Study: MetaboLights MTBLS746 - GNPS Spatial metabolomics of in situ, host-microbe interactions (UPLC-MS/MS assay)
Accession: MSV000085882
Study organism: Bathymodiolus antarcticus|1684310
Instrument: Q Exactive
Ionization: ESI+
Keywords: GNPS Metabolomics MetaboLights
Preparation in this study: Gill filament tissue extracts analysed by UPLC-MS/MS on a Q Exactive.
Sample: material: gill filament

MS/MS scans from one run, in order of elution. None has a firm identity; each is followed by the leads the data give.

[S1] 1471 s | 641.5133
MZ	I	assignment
57.0707	0.38	C4H9+
67.0549	0.56	C5H7+
69.0705	0.41	C5H9+
81.0704	0.87	C6H9+
83.0861	0.51	C6H11+
93.0704	0.40	C7H9+
95.0860	1.00	C7H11+
107.0859	0.46	C8H11+
109.1016	0.63	C8H13+
119.0858	0.45	C9H11+
121.1014	0.75	C9H13+
133.1013	0.43	C10H13+
135.1169	0.44	C10H15+
161.1324	0.38	C12H17+
173.1325	0.38	C13H17+
175.1481	0.61	C13H19+
201.1635	0.36	C15H21+
241.1949	0.42	C18H25+
259.2053	0.44
267.2106	0.37	C20H27+
285.2212	0.43	C20H29O+
641.5129	0.66	precursor
Result: Ion formula probably C41H69O5+.

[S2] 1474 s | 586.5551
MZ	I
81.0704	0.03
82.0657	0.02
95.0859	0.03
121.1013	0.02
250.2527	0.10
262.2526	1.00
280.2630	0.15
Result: Composition C39H72NO2+; not identified further.

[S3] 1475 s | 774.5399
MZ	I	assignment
67.0549	0.02
81.0704	0.04
86.0969	0.05	C5H12N+
93.0703	0.03
95.0860	0.04	C7H11+
109.1015	0.02
120.9663	0.15
121.1013	0.03
145.9976	0.02
164.0082	0.13	C2H8NNaO4P+
184.0732	1.00
185.0766	0.16
186.0775	0.06
437.2057	0.04
633.5204	0.06
731.4971	0.02
Result: Ion formula probably C43H78NNaO7P+. Class: Glycerophospholipids. Another ion of the same compound would help confirm this. (p = 0.88)

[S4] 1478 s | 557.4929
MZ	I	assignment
55.0551	0.31	C4H7+
57.0343	0.13	C3H5O+
57.0707	0.40	C4H9+
67.0550	0.13	C5H7+
69.0706	1.00	C5H9+
71.0862	0.26	C5H11+
81.0705	0.23	C6H9+
83.0861	0.89	C6H11+
85.1017	0.17	C6H13+
93.0704	0.07	C7H9+
95.0860	0.22	C7H11+
97.1016	0.74	C7H13+
107.0858	0.08	C8H11+
109.1014	0.13	C8H13+
111.1171	0.29	C8H15+
121.1014	0.13	C9H13+
123.1170	0.08	C9H15+
135.1168	0.09	C10H15+
219.2105	0.05	C16H27+
243.2107	0.09	C18H27+
261.2211	0.17	C18H29O+
557.4921	0.07	precursor
Result: Ion formula probably C37H65O3+. (p = 0.57)

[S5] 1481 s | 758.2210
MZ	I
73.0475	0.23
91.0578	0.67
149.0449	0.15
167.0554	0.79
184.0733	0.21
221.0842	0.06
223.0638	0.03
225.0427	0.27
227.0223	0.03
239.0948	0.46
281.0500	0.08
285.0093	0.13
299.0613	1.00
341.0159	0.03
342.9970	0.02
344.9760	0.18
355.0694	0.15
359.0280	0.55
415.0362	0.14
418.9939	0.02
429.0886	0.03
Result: Reads as siloxane background ion. (p = 0.95)

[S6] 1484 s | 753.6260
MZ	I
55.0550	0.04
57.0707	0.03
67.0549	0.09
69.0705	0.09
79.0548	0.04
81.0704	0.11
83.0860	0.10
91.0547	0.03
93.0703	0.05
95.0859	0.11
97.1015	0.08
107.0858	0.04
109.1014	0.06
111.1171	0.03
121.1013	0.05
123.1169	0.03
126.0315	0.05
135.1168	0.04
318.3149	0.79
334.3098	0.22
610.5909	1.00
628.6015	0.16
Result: By mass alone: 121.1013 C9H13+, 109.1014 C8H13+, 97.1015 C7H13+, 95.0859 C7H11+, 93.0703 C7H9+, 83.0860 C6H11+, 81.0704 C6H9+, 69.0705 C5H9+, 67.0549 C5H7+. Formula: undetermined. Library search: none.

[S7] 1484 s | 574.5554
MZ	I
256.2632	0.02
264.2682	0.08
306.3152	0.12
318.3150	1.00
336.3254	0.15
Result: Composition C38H72NO2+; not identified further.

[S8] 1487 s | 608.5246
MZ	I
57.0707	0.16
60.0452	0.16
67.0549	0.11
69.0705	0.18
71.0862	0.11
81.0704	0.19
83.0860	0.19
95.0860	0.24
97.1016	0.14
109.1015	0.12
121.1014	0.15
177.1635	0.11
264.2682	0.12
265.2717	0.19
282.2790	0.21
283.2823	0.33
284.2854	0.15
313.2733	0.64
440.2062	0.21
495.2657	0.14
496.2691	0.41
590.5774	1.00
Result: Ion formula probably C37H70NO5+.
